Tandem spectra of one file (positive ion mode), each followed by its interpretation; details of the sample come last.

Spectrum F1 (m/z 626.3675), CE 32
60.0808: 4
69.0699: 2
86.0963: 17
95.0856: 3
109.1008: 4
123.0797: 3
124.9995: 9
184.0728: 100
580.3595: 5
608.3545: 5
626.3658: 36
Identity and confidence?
Tentative formulas, best first: C36H52NO8+ 0.55; C29H57NO11P+ 0.39. Assuming C36H52NO8+: assigned ions: 608.3545 C36H50NO7+, 580.3595 C35H50NO6+, 86.0963 C5H12N+. RT = 5.2 min

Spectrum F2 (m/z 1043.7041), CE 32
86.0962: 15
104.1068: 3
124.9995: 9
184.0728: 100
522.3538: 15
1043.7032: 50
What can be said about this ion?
Probably LPC 18:1, C26H52NO7P, as [2M+H]+. This ion alone may not settle the call. (p = 0.82). RT = 5.2 min.
Peak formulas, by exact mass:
m/z 86.0962 C5H12N+
m/z 124.9995 C2H6O4P+
m/z 184.0728 C5H15NO4P+
m/z 1043.7032 C52H105N2O14P2+ precursor

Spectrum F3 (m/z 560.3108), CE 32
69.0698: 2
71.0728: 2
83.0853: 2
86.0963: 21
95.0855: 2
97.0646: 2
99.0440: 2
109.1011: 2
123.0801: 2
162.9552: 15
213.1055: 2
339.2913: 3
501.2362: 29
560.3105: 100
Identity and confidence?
A weak lead: LPC 18:1, C26H52NO7P, [M+K]+. This ion alone may not settle the call. (p = 0.68). RT = 5.2 min.
Peak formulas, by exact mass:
m/z 69.0698 C5H9+
m/z 83.0853 C6H11+
m/z 86.0963 C5H12N+
m/z 95.0855 C7H11+
m/z 97.0646 C6H9O+
m/z 99.0440 C5H7O2+
m/z 109.1011 C8H13+
m/z 162.9552 C2H5KO4P+
m/z 339.2913 C24H37N+•
m/z 501.2362 C23H43KO7P+
m/z 560.3105 C26H52KNO7P+ precursor

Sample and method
Sample origin: Mus musculus
Mass spectrometer: Thermo Q Exactive HF hybrid Orbitrap
This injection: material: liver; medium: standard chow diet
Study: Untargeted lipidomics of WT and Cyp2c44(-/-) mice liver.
